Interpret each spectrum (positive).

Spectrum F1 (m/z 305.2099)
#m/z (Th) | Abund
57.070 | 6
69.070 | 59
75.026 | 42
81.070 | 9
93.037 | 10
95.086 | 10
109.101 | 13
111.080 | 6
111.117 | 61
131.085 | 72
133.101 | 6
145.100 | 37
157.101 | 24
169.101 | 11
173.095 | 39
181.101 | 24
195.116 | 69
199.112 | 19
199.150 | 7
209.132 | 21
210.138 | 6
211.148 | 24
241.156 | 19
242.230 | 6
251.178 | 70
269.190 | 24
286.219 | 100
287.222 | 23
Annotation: Ion C19H29O3+, likely [M+H]+ of C19H28O3; structure open. Elutes at 9.1 min.
Annotated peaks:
  57.070 = C4H9+
  69.070 = C5H9+
  81.070 = C6H9+
  95.086 = C7H11+
  109.101 = C8H13+ loss of C11H16O3
  111.080 = C7H11O+ loss of C12H18O2
  111.117 = C8H15+ loss of C11H14O3
  131.085 = C10H11+ loss of C9H18O3
  133.101 = C10H13+ loss of C9H16O3
  145.100 = C11H13+ loss of C8H16O3
  157.101 = C12H13+ loss of C7H16O3
  173.095 = C12H13O+ loss of C7H16O2
  209.132 = C16H17+ loss of C3H12O3
  211.148 = C16H19+ loss of C3H10O3
  251.178 = C19H23+ loss of 3 H2O
  269.190 = C19H25O+ loss of 2 H2O

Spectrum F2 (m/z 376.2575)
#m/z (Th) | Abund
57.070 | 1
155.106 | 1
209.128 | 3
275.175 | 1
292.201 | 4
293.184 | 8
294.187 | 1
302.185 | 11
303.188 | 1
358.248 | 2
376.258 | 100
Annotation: Likely CC(C)(C)C(=O)Nc1cc(NC(=O)C(C)(C)C)cc(NC(=O)C(C)(C)C)c1 (C21H33N3O3, [M+H]+). Likely class: Benzene and substituted derivatives. Elutes at 9.0 min.
Annotated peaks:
  57.070 = C4H9+ (piece *C(C)(C)C)
  155.106 = C9H15O2+
  209.128 = C11H17N2O2+ loss of C10H17NO
  275.175 = C16H23N2O2+ (piece *c1cc(NC(=O)C(C)(C)C)cc(NC(=O)C(C)(C)C)c1)
  292.201 = C16H26N3O2+ (piece *Nc1cc(NC(=O)C(C)(C)C)cc(NC(=O)C(C)(C)C)c1)
  293.184 = C16H25N2O3+ loss of C5H9N
  302.185 = C17H24N3O2+ loss of C4H10O
  358.248 = C21H32N3O2+ loss of H2O
  376.258 = precursor
Chance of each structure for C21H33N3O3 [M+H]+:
  CC(C)(C)C(=O)Nc1cc(NC(=O)C(C)(C)C)cc(NC(=O)C(C)(C)C)c1: 76%
  other: 24%

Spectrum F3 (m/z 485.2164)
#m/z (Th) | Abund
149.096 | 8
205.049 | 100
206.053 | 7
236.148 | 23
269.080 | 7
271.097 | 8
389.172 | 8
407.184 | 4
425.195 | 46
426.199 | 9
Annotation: Ion C27H33O8+, likely [M+H]+ of C27H32O8; structure open. Elutes at 9.1 min.
Annotated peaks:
  149.096 = C10H13O+
  205.049 = C11H9O4+
  269.080 = C16H13O4+
  271.097 = C16H15O4+
  407.184 = C25H27O5+ loss of C2H6O3
  425.195 = C25H29O6+ loss of C2H4O2
Chance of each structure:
  Chrodrimanin B, CC(=O)OC1c2c3c(cc(O)c2C(=O)OC1C)OC1(C)C(O)CC2C(C)(C)C(=O)C=CC2(C)C1C3 as [M+H]+: 21%
  CC(=O)OC1c2c3c(cc(O)c2C(=O)OC1C)OC1(C)CCC2(O)C(C)(C)C4(O)CCC2(C)C1(C3)O4 as [M+H-H2O]+: 4%
  other: 75%

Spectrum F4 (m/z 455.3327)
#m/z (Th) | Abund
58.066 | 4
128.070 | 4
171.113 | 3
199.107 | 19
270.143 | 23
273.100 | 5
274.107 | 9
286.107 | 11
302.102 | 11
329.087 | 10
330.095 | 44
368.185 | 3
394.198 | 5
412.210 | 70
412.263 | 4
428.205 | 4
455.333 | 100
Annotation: Tentative composition C24H48NaO6+. This ion alone may not settle the call. Much of the strong signal is not assigned to this ion. Elutes at 9.0 min.

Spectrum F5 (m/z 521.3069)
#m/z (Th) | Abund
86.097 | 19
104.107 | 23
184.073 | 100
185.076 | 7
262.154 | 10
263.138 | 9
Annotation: Low-mass fragments fit 104.107 C5H14NO+, 86.097 C5H12N+. Often a marker: 104.107 (choline); isomers are possible. Elutes at 9.1 min.

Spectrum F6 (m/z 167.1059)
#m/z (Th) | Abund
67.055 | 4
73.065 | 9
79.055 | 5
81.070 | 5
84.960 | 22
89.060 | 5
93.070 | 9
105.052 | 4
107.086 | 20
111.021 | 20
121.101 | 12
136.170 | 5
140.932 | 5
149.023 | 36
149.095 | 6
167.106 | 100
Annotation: Ion C10H15O2+, likely [M+H]+ of C10H14O2; structure open. Elutes at 9.3 min.

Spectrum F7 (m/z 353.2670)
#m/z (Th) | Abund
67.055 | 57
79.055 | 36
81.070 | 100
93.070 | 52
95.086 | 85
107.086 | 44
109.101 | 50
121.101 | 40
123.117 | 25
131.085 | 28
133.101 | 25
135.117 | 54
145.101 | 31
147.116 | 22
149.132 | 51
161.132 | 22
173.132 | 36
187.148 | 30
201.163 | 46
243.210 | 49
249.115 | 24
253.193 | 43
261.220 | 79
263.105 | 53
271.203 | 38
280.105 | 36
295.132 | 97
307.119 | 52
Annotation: Probably MG 18:3, C21H36O4, as [M+H]+. Elutes at 9.2 min.
Annotated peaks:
  67.055 = C5H7+
  79.055 = C6H7+
  81.070 = C6H9+
  93.070 = C7H9+
  95.086 = C7H11+
  107.086 = C8H11+
  109.101 = C8H13+
  121.101 = C9H13+
  123.117 = C9H15+
  131.085 = C10H11+
  133.101 = C10H13+
  135.117 = C10H15+
  145.101 = C11H13+
  147.116 = C11H15+
  149.132 = C11H17+
  161.132 = C12H17+ loss of C9H20O4
  173.132 = C13H17+ loss of C8H20O4
  187.148 = C14H19+ loss of C7H18O4
  243.210 = C18H27+ loss of C3H10O4
  261.220 = C18H29O+ loss of C3H8O3

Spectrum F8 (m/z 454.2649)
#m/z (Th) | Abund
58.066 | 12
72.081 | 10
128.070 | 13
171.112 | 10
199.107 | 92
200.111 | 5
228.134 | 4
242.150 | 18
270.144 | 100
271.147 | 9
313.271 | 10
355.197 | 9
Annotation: Low-mass fragments fit 171.112 C8H15N2O2+, 128.070 C6H10NO2+, 72.081 C4H10N+, 58.066 C3H8N+. Elutes at 9.2 min.

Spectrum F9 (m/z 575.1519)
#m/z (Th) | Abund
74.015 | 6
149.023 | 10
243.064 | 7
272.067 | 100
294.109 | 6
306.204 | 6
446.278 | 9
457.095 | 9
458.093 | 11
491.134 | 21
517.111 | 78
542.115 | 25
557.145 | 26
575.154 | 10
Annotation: Tentatively Aurasperone F, COc1cc(OC)c2c(O)c3c(=O)cc(C)oc3c(-c3c(O)cc4cc5c(c(O)c4c3OC)C(=O)CC(C)(O)O5)c2c1 or a related isomer (C31H26O11, [M+H]+). Likely class: Naphthopyrans. Elutes at 9.0 min.
Annotated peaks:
  149.023 = C8H5O3+
  243.064 = C14H11O4+
  272.067 = C15H12O5+•
  491.134 = C27H23O9+ loss of C4H4O2
  517.111 = C28H21O10+ loss of C3H6O
  557.145 = C31H25O10+ loss of H2O
  575.154 = precursor
Chance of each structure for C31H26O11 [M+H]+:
  Aurasperone F, COc1cc(OC)c2c(O)c3c(=O)cc(C)oc3c(-c3c(O)cc4cc5c(c(O)c4c3OC)C(=O)CC(C)(O)O5)c2c1: 5%
  Nigerasperone C, COc1cc(OC)c2c(O)c3c(c(-c4c(OC)c5c(O)c6c(O)cc(C)oc6cc5cc4=O)c2c1)OC(C)(O)CC3=O: 4%
  COc1cc(OC)c2c(O)c3c(c(-c4c(O)cc5cc(O)c6c(=O)cc(C)oc6c5c4OC)c2c1)OC(C)(O)CC3=O: 4%
  other: 87%

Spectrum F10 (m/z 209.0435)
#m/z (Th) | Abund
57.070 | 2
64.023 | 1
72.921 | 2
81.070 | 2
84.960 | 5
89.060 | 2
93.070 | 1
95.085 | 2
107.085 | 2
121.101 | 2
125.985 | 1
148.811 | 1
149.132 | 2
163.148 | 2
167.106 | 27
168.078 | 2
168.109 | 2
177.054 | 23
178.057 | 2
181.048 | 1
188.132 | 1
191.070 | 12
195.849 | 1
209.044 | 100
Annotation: Low-mass fragments fit 89.060 C4H9O2+, 81.070 C6H9+, 57.070 C4H9+. Elutes at 9.0 min.

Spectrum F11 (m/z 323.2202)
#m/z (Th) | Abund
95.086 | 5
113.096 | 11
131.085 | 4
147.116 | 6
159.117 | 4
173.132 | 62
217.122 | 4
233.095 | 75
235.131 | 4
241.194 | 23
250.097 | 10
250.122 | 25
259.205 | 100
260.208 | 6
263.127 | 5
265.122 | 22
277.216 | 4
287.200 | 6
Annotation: Ion C19H31O4+, likely [M+H]+ of C19H30O4; structure open. Elutes at 9.0 min.
Annotated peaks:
  95.086 = C7H11+
  113.096 = C7H13O+
  131.085 = C10H11+ loss of C9H20O4
  147.116 = C11H15+ loss of C8H16O4
  159.117 = C12H15+ loss of C7H16O4
  173.132 = C13H17+ loss of C6H14O4
  241.194 = C18H25+ loss of CH6O4
  259.205 = C18H27O+ loss of CH2O2 + H2O
  277.216 = C18H29O2+ loss of CH2O2
  287.200 = C19H27O2+ loss of 2 H2O

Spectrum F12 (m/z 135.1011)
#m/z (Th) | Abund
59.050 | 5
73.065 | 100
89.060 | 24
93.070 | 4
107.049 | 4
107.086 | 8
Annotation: Likely 2-(2-Ethoxyethoxy)ethanol, CCOCCOCCO (C6H14O3, [M+H]+). Likely class: Organooxygen compounds. Elutes at 9.1 min.
Annotated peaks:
  59.050 = C3H7O+ loss of C3H8O2
  73.065 = C4H9O+ (piece *CCOCC)
  89.060 = C4H9O2+ loss of C2H6O
Chance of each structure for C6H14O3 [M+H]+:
  2-(2-Ethoxyethoxy)ethanol, CCOCCOCCO: 80%
  other: 20%

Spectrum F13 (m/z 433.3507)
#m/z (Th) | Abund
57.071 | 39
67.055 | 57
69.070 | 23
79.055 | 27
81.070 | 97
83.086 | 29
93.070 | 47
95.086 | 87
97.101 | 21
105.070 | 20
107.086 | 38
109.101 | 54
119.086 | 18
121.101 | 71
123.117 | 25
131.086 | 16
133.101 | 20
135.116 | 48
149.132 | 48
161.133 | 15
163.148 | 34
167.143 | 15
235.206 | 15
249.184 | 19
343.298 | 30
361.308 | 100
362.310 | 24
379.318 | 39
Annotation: Ion C24H49O6+, likely [M+H]+ of C24H48O6; structure open. Elutes at 9.0 min.
Annotated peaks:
  57.071 = C4H9+
  67.055 = C5H7+
  69.070 = C5H9+
  79.055 = C6H7+
  81.070 = C6H9+
  83.086 = C6H11+
  93.070 = C7H9+
  95.086 = C7H11+
  97.101 = C7H13+
  105.070 = C8H9+
  107.086 = C8H11+
  109.101 = C8H13+
  119.086 = C9H11+
  121.101 = C9H13+
  123.117 = C9H15+
  131.086 = C10H11+
  133.101 = C10H13+
  135.116 = C10H15+
  149.132 = C11H17+
  161.133 = C12H17+
  163.148 = C12H19+
  167.143 = C11H19O+
  235.206 = C16H27O+ loss of C8H22O5
  343.298 = C24H39O+ loss of H10O5
  361.308 = C24H41O2+ loss of H8O4
Chance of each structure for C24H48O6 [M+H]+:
  CCCCCCCC(O)C(O)CCC(O)C(O)CCCCCCCCCCC(=O)O (in silico): 6%
  Tetrasclerol F, CCCCCCCCCC(O)C(O)CCC(O)C(O)CCCCCCCCC(=O)O: 4%
  other: 90%

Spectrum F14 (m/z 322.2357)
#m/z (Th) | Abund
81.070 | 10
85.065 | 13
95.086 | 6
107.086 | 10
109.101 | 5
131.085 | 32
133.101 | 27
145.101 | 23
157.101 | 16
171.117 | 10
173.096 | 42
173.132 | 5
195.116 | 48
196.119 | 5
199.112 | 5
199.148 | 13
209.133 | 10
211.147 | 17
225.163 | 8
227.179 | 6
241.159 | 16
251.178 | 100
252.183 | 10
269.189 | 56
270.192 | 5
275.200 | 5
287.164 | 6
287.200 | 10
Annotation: Ion C19H32NO3+, likely [M+NH4]+ of C19H28O3; structure open. Elutes at 9.1 min.
Annotated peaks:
  81.070 = C6H9+
  85.065 = C5H9O+
  95.086 = C7H11+
  107.086 = C8H11+
  109.101 = C8H13+
  131.085 = C10H11+ loss of C9H21NO3
  133.101 = C10H13+ loss of C9H19NO3
  145.101 = C11H13+ loss of C8H19NO3
  157.101 = C12H13+ loss of C7H19NO3
  171.117 = C13H15+ loss of C6H17NO3
  173.096 = C12H13O+ loss of C7H19NO2
  173.132 = C13H17+ loss of C6H15NO3
  209.133 = C16H17+ loss of C3H15NO3
  211.147 = C16H19+ loss of C3H13NO3
  225.163 = C17H21+ loss of C2H11NO3
  227.179 = C17H23+ loss of C2H9NO3
  241.159 = C17H21O+ loss of C2H11NO2
  251.178 = C19H23+ loss of H9NO3
  269.189 = C19H25O+ loss of 2 H2O + NH3
  275.200 = C18H27O2+ loss of CH5NO
  287.200 = C19H27O2+ loss of H2O + NH3
Chance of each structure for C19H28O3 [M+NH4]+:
  7a hydroxy dhea, CC12CCC3C(C(O)C=C4CC(O)CCC43C)C1CCC2=O: 35%
  CC12CCC3C(CC=C4C(O)CCCC43CO)C1CCC2=O: 6%
  CC12CCC3C(CC(O)C4=CCCCC43CO)C1CCC2=O: 5%
  CC12CC(O)C3C(CC=C4CC(O)CCC43C)C1CCC2=O: 4%
  other: 50%

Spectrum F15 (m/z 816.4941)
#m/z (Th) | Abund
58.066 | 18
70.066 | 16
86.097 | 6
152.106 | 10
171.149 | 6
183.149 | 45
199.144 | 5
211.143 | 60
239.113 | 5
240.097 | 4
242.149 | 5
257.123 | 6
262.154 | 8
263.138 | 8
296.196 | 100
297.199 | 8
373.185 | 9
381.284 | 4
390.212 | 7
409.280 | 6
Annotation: Tentative composition C40H66N9O9+. Elutes at 9.1 min.
Annotated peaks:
  58.066 = C3H8N+
  70.066 = C4H8N+
  86.097 = C5H12N+
  152.106 = C9H14NO+
  171.149 = C9H19N2O+
  183.149 = C10H19N2O+
  199.144 = C10H19N2O2+
  211.143 = C11H19N2O2+
  240.097 = C10H14N3O4+
  242.149 = C11H20N3O3+
  262.154 = C14H20N3O2+
  263.138 = C14H19N2O3+
  296.196 = C15H26N3O3+

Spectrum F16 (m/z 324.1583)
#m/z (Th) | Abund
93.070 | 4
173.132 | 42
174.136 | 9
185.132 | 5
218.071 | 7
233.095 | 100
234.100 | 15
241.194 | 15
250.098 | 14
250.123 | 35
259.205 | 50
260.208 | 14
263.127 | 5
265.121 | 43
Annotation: Tentative composition C20H22NO3+. Elutes at 9.0 min.
Annotated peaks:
  93.070 = C7H9+
  173.132 = C13H17+ loss of C7H5NO3
  185.132 = C14H17+ loss of C6H5NO3
  233.095 = C17H13O+ loss of C3H9NO2
  250.098 = C17H14O2+•
  250.123 = C17H16NO+ loss of C3H6O2
  265.121 = C18H17O2+ loss of C2H5NO

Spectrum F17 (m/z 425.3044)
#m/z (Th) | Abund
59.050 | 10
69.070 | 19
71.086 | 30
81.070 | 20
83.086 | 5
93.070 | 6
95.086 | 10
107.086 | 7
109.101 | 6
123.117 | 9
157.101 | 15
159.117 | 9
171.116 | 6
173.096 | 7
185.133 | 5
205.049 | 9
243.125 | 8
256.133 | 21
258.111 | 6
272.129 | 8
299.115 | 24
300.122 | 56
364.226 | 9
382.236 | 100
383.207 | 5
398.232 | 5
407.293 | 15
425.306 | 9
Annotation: Low-mass fragments fit 171.116 C13H15+, 159.117 C12H15+, 157.101 C12H13+, 123.117 C9H15+, 109.101 C8H13+, 107.086 C8H11+, 95.086 C7H11+, 93.070 C7H9+, 81.070 C6H9+, 71.086 C5H11+, 69.070 C5H9+, 59.050 C3H7O+. Elutes at 9.2 min.

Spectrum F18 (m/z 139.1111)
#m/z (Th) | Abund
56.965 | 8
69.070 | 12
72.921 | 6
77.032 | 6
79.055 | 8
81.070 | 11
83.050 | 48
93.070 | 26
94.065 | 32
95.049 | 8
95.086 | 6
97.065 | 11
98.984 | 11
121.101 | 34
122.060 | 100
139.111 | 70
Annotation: Ion formula C9H15O+; adduct and structure open. Elutes at 9.2 min.

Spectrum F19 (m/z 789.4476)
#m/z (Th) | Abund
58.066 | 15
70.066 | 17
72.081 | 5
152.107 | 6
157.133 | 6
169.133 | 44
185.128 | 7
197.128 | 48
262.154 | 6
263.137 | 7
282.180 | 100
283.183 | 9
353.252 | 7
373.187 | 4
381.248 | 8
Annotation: Tentative composition C38H61N8O10+. Elutes at 9.2 min.
Annotated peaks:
  58.066 = C3H8N+
  70.066 = C4H8N+
  72.081 = C4H10N+
  152.107 = C9H14NO+
  157.133 = C8H17N2O+
  169.133 = C9H17N2O+
  185.128 = C9H17N2O2+
  197.128 = C10H17N2O2+
  262.154 = C14H20N3O2+
  282.180 = C14H24N3O3+
  353.252 = C17H37O7+

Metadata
The study covers: Bacteria, Fungi
Instrument: Q Exactive Plus
This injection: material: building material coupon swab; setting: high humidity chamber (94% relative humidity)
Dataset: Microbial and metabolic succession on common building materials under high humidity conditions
Tags: metabolomics, built environment
